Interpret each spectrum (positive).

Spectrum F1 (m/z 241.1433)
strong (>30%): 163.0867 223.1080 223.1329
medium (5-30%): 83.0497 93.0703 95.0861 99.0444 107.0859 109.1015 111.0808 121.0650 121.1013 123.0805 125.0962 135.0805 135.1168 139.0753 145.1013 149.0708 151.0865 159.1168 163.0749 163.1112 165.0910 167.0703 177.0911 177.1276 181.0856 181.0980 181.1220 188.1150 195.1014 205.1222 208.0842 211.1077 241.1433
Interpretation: Ion C13H21O4+, likely [M+H]+ of C13H20O4; structure open. Much of the strong signal is not assigned to this ion. It comes off at 297 s.

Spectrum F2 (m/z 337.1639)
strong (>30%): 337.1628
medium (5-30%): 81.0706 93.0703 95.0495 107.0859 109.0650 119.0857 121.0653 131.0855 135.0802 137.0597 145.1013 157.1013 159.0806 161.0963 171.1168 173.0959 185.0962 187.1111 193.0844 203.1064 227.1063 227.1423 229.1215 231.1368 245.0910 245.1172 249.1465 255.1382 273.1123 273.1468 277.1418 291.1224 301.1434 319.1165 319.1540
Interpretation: Mass differences fit H2O to 319.1540, 2 H2O to 301.1434, C2H6O to 291.1224, C6H12O6 to 157.1013. Low-mass fragments fit 173.0959 C12H13O+, 171.1168 C13H15+, 157.1013 C12H13+, 131.0855 C10H11+, 121.0653 C8H9O+, 119.0857 C9H11+, 109.0650 C7H9O+, 107.0859 C8H11+, 95.0495 C6H7O+, 93.0703 C7H9+. It comes off at 298 s.

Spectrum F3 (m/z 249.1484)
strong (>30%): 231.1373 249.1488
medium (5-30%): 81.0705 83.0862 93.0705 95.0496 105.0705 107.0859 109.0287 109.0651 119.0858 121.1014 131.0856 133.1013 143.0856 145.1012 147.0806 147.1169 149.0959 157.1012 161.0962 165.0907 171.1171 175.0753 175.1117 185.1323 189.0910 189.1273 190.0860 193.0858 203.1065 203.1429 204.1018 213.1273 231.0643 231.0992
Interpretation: Ion formula C15H21O3+; adduct and structure open. (p = 1.00). It comes off at 298 s.
Fragment ions: 249.1488 = C15H21O3+ precursor; 213.1273 = C15H17O+ (loss of 2 H2O); 203.1429 = C14H19O+ (loss of CH2O2); 203.1065 = C13H15O2+ (loss of C2H6O); 193.0858 = C11H13O3+ (loss of C4H8); 189.1273 = C13H17O+ (loss of C2H4O2); 189.0910 = C12H13O2+ (loss of C3H8O); 185.1323 = C14H17+ (loss of CH2O2 + H2O); 175.1117 = C12H15O+ (loss of C3H6O2); 175.0753 = C11H11O2+ (loss of C4H10O); 171.1171 = C13H15+ (loss of C2H6O3); 165.0907 = C10H13O2+ (loss of C5H8O); 161.0962 = C11H13O+ (loss of C4H8O2); 157.1012 = C12H13+ (loss of C3H8O3); 149.0959 = C10H13O+; 147.1169 = C11H15+; 147.0806 = C10H11O+; 143.0856 = C11H11+; 131.0856 = C10H11+; 119.0858 = C9H11+; 109.0651 = C7H9O+; 109.0287 = C6H5O2+; 107.0859 = C8H11+; 105.0705 = C8H9+; 95.0496 = C6H7O+; 93.0705 = C7H9+; 83.0862 = C6H11+; 81.0705 = C6H9+

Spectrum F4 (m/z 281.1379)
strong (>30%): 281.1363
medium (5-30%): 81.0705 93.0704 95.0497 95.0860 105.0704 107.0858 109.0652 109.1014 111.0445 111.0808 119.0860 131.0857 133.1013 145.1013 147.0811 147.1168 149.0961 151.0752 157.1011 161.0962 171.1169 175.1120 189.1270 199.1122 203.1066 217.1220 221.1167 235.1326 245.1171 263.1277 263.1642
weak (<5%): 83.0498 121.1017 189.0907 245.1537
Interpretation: Mass differences fit H2O to 263.1277, 2 H2O to 245.1171, C2H4O2 to 221.1167, CH2O2 + H2O to 217.1220. Low-mass fragments fit 171.1169 C13H15+, 157.1011 C12H13+, 149.0961 C10H13O+, 147.1168 C11H15+, 131.0857 C10H11+, 119.0860 C9H11+, 111.0808 C7H11O+, 111.0445 C6H7O2+, 109.1014 C8H13+, 109.0652 C7H9O+, 107.0858 C8H11+, 105.0704 C8H9+, 95.0860 C7H11+, 95.0497 C6H7O+, 93.0704 C7H9+. It comes off at 299 s.

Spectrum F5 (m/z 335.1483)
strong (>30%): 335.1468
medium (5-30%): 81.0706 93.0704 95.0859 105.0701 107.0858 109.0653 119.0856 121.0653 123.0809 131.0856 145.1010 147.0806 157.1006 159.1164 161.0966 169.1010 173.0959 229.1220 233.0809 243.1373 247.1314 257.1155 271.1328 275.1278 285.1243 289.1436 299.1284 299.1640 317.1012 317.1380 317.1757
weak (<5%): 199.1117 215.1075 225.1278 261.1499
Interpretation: Mass differences fit H2O to 317.1380, 2 H2O to 299.1284, CH2O2 to 289.1436, CH2O2 + H2O to 271.1328. Low-mass fragments fit 173.0959 C12H13O+, 169.1010 C13H13+, 131.0856 C10H11+, 121.0653 C8H9O+, 119.0856 C9H11+, 109.0653 C7H9O+, 107.0858 C8H11+, 105.0701 C8H9+, 95.0859 C7H11+, 93.0704 C7H9+. It comes off at 305 s.

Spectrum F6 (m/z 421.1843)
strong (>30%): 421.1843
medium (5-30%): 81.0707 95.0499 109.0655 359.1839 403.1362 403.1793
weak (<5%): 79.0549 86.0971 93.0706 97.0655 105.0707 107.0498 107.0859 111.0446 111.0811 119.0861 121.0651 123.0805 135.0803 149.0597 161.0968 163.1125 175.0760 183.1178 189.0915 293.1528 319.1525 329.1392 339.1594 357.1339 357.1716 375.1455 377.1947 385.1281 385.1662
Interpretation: Mass differences fit CO2 to 377.1947. Low-mass fragments fit 121.0651 C8H9O+, 119.0861 C9H11+, 111.0446 C6H7O2+, 107.0859 C8H11+. It comes off at 307 s.

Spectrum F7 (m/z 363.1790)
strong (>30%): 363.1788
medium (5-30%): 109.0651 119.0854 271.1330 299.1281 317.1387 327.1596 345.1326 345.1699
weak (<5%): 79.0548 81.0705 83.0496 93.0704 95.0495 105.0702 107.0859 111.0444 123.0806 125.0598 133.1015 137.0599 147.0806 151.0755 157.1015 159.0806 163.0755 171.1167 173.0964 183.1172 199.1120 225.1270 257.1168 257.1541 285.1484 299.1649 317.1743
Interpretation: Best ion formula, uncertain: C20H27O6+. (p = 0.60). It comes off at 307 s.
Fragment ions: 363.1788 = C20H27O6+ precursor; 345.1699 = C20H25O5+ (loss of H2O); 327.1596 = C20H23O4+ (loss of 2 H2O); 317.1743 = C19H25O4+ (loss of CH2O2); 317.1387 = C18H21O5+ (loss of C2H6O); 299.1649 = C19H23O3+ (loss of CH2O2 + H2O); 299.1281 = C18H19O4+ (loss of C2H8O2); 285.1484 = C18H21O3+ (loss of C2H6O3); 271.1330 = C17H19O3+ (loss of C3H8O3); 257.1541 = C17H21O2+; 257.1168 = C16H17O3+; 225.1270 = C16H17O+; 199.1120 = C14H15O+; 183.1172 = C14H15+; 173.0964 = C12H13O+; 171.1167 = C13H15+; 163.0755 = C10H11O2+; 159.0806 = C11H11O+; 157.1015 = C12H13+; 151.0755 = C9H11O2+; 147.0806 = C10H11O+; 137.0599 = C8H9O2+; 125.0598 = C7H9O2+; 119.0854 = C9H11+; 111.0444 = C6H7O2+; 109.0651 = C7H9O+; 107.0859 = C8H11+; 105.0702 = C8H9+; 95.0495 = C6H7O+; 93.0704 = C7H9+; 83.0496 = C5H7O+; 81.0705 = C6H9+; 79.0548 = C6H7+

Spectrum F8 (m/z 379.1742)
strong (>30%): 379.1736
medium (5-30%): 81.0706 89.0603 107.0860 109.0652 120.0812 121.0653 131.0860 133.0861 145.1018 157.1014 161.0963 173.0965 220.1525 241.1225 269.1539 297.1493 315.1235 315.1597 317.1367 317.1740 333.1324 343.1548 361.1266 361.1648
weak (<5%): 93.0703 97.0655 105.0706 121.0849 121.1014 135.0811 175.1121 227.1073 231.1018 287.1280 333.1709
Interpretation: Mass differences fit H2O to 361.1648, 2 H2O to 343.1548, C2H6O to 333.1324, CH2O2 + H2O to 315.1597. Low-mass fragments fit 157.1014 C12H13+, 131.0860 C10H11+, 121.0653 C8H9O+, 120.0812 C8H10N+, 109.0652 C7H9O+, 107.0860 C8H11+, 93.0703 C7H9+, 89.0603 C4H9O2+. Often a marker: 120.0812 (phenylalanine immonium), 89.0603 (polyethylene glycol unit); isomers are possible. It comes off at 309 s.

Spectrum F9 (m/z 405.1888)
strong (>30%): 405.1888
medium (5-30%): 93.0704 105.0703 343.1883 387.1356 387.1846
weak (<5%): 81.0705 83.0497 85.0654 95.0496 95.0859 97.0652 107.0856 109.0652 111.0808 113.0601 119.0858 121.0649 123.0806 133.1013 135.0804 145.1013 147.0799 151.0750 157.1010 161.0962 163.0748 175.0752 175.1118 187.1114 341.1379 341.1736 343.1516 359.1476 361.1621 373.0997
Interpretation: Best ion formula, uncertain: C20H30NaO7+. This scan alone may not settle the call. (p = 0.56). It comes off at 310 s.
Fragment ions: 405.1888 = C20H30NaO7+ precursor; 361.1621 = C18H26NaO6+ (loss of C2H4O); 359.1476 = C18H24NaO6+ (loss of C2H6O); 343.1883 = C19H28NaO4+ (loss of CH2O3); 343.1516 = C18H24NaO5+ (loss of C2H6O2); 341.1736 = C19H26NaO4+ (loss of CH2O2 + H2O); 187.1114 = C13H15O+; 175.1118 = C12H15O+; 175.0752 = C11H11O2+; 163.0748 = C10H11O2+; 161.0962 = C11H13O+; 157.1010 = C12H13+; 151.0750 = C9H11O2+; 147.0799 = C10H11O+; 121.0649 = C8H9O+; 119.0858 = C9H11+; 113.0601 = C6H9O2+; 111.0808 = C7H11O+; 109.0652 = C7H9O+; 107.0856 = C8H11+; 105.0703 = C8H9+; 97.0652 = C6H9O+; 95.0859 = C7H11+; 95.0496 = C6H7O+; 93.0704 = C7H9+; 85.0654 = C5H9O+; 83.0497 = C5H7O+; 81.0705 = C6H9+

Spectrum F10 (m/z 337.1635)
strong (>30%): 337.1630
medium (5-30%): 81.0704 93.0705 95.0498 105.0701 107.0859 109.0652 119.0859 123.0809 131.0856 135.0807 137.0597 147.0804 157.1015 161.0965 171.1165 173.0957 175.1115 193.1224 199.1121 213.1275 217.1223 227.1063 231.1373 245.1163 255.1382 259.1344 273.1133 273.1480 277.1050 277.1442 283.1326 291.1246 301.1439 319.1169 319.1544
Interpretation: Mass differences fit H2O to 319.1544, 2 H2O to 301.1439, CH2O2 + H2O to 273.1480, C6H10O5 to 175.1115. Low-mass fragments fit 157.1015 C12H13+, 147.0804 C10H11O+, 131.0856 C10H11+, 119.0859 C9H11+, 109.0652 C7H9O+, 107.0859 C8H11+, 105.0701 C8H9+, 95.0498 C6H7O+, 93.0705 C7H9+, 81.0704 C6H9+. It comes off at 311 s.

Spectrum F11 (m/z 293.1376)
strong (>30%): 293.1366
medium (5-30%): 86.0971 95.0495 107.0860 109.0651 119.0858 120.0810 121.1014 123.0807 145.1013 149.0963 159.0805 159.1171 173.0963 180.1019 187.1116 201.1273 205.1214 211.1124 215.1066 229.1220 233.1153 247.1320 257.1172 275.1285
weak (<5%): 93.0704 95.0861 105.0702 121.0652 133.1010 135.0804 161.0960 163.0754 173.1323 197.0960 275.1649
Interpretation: Mass differences fit H2O to 275.1285, 2 H2O to 257.1172, CH2O2 to 247.1320, CH2O2 + H2O to 229.1220. Low-mass fragments fit 161.0960 C11H13O+, 159.1171 C12H15+, 149.0963 C10H13O+, 121.0652 C8H9O+, 120.0810 C8H10N+, 119.0858 C9H11+, 109.0651 C7H9O+, 107.0860 C8H11+, 105.0702 C8H9+, 95.0861 C7H11+, 95.0495 C6H7O+, 93.0704 C7H9+. Often a marker: 120.0810 (phenylalanine immonium); isomers are possible. It comes off at 311 s.

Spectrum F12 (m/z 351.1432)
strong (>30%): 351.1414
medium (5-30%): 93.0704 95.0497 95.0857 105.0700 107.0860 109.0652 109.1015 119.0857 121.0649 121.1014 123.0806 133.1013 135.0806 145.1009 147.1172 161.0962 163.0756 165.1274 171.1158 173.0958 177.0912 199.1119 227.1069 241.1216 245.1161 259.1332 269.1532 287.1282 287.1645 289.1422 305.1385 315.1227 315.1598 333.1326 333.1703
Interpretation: Mass differences fit H2O to 333.1326, 2 H2O to 315.1227, CH2O2 to 305.1385, CH2O2 + H2O to 287.1282. Low-mass fragments fit 165.1274 C11H17O+, 147.1172 C11H15+, 121.0649 C8H9O+, 119.0857 C9H11+, 109.1015 C8H13+, 109.0652 C7H9O+, 107.0860 C8H11+, 105.0700 C8H9+, 95.0857 C7H11+, 95.0497 C6H7O+, 93.0704 C7H9+. It comes off at 313 s.

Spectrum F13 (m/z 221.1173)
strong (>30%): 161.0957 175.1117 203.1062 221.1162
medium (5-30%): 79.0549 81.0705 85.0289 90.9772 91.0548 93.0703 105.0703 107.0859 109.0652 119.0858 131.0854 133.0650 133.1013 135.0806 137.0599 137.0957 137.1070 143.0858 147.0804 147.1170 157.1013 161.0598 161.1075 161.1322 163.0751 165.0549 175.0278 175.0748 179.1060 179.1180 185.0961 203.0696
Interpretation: Ion C13H17O3+, likely [M+H]+ of C13H16O3; structure open. (p = 0.74). It comes off at 313 s.
Fragment ions: 221.1162 = C13H17O3+ precursor; 203.1062 = C13H15O2+ (loss of H2O); 185.0961 = C13H13O+ (loss of 2 H2O); 179.1060 = C11H15O2+ (loss of C2H2O); 175.1117 = C12H15O+ (loss of CH2O2); 175.0748 = C11H11O2+ (loss of C2H6O); 165.0549 = C9H9O3+ (loss of C4H8); 163.0751 = C10H11O2+ (loss of C3H6O); 161.0957 = C11H13O+ (loss of C2H4O2); 161.0598 = C10H9O2+ (loss of C3H8O); 157.1013 = C12H13+ (loss of CH2O2 + H2O); 147.1170 = C11H15+ (loss of C2H2O3); 147.0804 = C10H11O+ (loss of C3H6O2); 143.0858 = C11H11+ (loss of C2H6O3); 137.0957 = C9H13O+ (loss of C4H4O2); 137.0599 = C8H9O2+ (loss of C5H8O); 133.0650 = C9H9O+ (loss of C4H8O2); 131.0854 = C10H11+ (loss of C3H6O3); 119.0858 = C9H11+; 109.0652 = C7H9O+; 107.0859 = C8H11+; 105.0703 = C8H9+; 93.0703 = C7H9+; 91.0548 = C7H7+; 85.0289 = C4H5O2+; 81.0705 = C6H9+; 79.0549 = C6H7+

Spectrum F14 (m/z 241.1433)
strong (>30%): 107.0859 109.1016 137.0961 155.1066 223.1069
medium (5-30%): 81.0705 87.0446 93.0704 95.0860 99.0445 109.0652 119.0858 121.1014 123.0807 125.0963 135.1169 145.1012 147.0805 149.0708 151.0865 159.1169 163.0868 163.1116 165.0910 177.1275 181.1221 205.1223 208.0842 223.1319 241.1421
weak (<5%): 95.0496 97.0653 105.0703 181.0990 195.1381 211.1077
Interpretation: Ion C13H21O4+, likely [M+H]+ of C13H20O4; structure open. (p = 0.77). It comes off at 314 s.
Fragment ions: 241.1421 = C13H21O4+ precursor; 205.1223 = C13H17O2+ (loss of 2 H2O); 195.1381 = C12H19O2+ (loss of CH2O2); 181.1221 = C11H17O2+ (loss of C2H4O2); 177.1275 = C12H17O+ (loss of CH2O2 + H2O); 165.0910 = C10H13O2+ (loss of C3H8O2); 163.1116 = C11H15O+ (loss of C2H6O3); 159.1169 = C12H15+ (loss of CH6O4); 155.1066 = C9H15O2+ (loss of C4H6O2); 147.0805 = C10H11O+ (loss of C3H10O3); 137.0961 = C9H13O+; 135.1169 = C10H15+; 125.0963 = C8H13O+; 119.0858 = C9H11+; 109.1016 = C8H13+; 109.0652 = C7H9O+; 107.0859 = C8H11+; 105.0703 = C8H9+; 99.0445 = C5H7O2+; 97.0653 = C6H9O+; 95.0860 = C7H11+; 95.0496 = C6H7O+; 93.0704 = C7H9+; 87.0446 = C4H7O2+; 81.0705 = C6H9+

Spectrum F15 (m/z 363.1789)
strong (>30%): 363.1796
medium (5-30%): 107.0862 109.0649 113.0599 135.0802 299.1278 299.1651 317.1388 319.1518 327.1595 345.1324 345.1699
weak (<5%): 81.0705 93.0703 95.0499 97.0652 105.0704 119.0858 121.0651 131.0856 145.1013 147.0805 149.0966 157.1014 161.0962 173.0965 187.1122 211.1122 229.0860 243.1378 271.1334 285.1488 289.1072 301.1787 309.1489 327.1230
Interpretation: Ion C20H27O6+, likely [M+H]+ of C20H26O6; structure open. This scan alone may not settle the call. (p = 0.75). It comes off at 314 s.
Chance of each structure for C20H26O6 [M+H]+: 0.13 Enmein, C=C1C(=O)C23CC1CCC2C12COC(O)C1C(C)(C)C(O)CC2OC3=O; 0.05 Nodosin, C=C1C(=O)C23CC1CC(O)C2C12COC(O)C1C(C)(C)CCC2OC3=O; 0.05 C=C(C)C1CCC2=CC3(CC(C)(O)CC(=O)C(O3)C(C)C(=O)C1)OC2=O; 0.77 not listed
Fragment ions: 363.1796 = C20H27O6+ precursor; 345.1699 = C20H25O5+ (loss of H2O); 327.1595 = C20H23O4+ (loss of 2 H2O); 317.1388 = C18H21O5+ (loss of C2H6O); 309.1489 = C20H21O3+ (loss of 3 H2O); 299.1651 = C19H23O3+ (loss of CH2O2 + H2O); 299.1278 = C18H19O4+ (loss of C2H8O2); 289.1072 = C16H17O5+ (loss of C4H10O); 285.1488 = C18H21O3+ (loss of C2H6O3); 271.1334 = C17H19O3+ (loss of C3H8O3); 243.1378 = C16H19O2+; 229.0860 = C14H13O3+; 211.1122 = C15H15O+; 187.1122 = C13H15O+; 173.0965 = C12H13O+; 161.0962 = C11H13O+; 157.1014 = C12H13+; 149.0966 = C10H13O+; 147.0805 = C10H11O+; 131.0856 = C10H11+; 121.0651 = C8H9O+; 119.0858 = C9H11+; 113.0599 = C6H9O2+; 109.0649 = C7H9O+; 107.0862 = C8H11+; 105.0704 = C8H9+; 97.0652 = C6H9O+; 95.0499 = C6H7O+; 93.0703 = C7H9+; 81.0705 = C6H9+

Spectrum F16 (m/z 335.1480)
strong (>30%): 335.1465
medium (5-30%): 81.0705 83.0498 95.0496 107.0856 109.0652 119.0854 121.0649 121.1014 131.0856 145.1007 149.0962 159.1168 161.0959 187.1114 189.0911 211.1122 229.1222 243.1381 247.1327 253.1232 257.1147 271.1329 275.1283 289.1439 299.1255 299.1657 317.1008 317.1380 317.1750
weak (<5%): 95.0860 109.1014 123.0806 135.0803 185.0962 215.1063
Interpretation: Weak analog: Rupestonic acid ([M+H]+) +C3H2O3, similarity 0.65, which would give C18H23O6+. Formula candidates: C18H23O6+ (score 0.87, explains 72%). If right, neutral C18H22O6, [M+H]+. If C18H23O6+: fragments: 317.1380 C18H21O5+, 289.1439 C17H21O4+, 275.1283 C16H19O4+, 271.1329 C17H19O3+, 253.1232 C17H17O2+, 247.1327 C15H19O3+, 243.1381 C16H19O2+, 229.1222 C15H17O2+, 215.1063 C14H15O2+, 211.1122 C15H15O+, 189.0911 C12H13O2+, 187.1114 C13H15O+, 185.0962 C13H13O+, 161.0959 C11H13O+, 159.1168 C12H15+, 149.0962 C10H13O+, 131.0856 C10H11+, 121.0649 C8H9O+, 119.0854 C9H11+, 109.1014 C8H13+, 109.0652 C7H9O+, 107.0856 C8H11+, 95.0860 C7H11+, 95.0496 C6H7O+, 83.0498 C5H7O+, 81.0705 C6H9+. Mass differences fit H2O to 317.1380, CH2O2 to 289.1439, C2H4O2 to 275.1283, CH2O2 + H2O to 271.1329. It comes off at 314 s.

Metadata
Source given for the study: environmental samples
Instrument: Q Exactive
Run details: material: seawater dissolved organic matter; extract: PPL solid-phase extraction
Project: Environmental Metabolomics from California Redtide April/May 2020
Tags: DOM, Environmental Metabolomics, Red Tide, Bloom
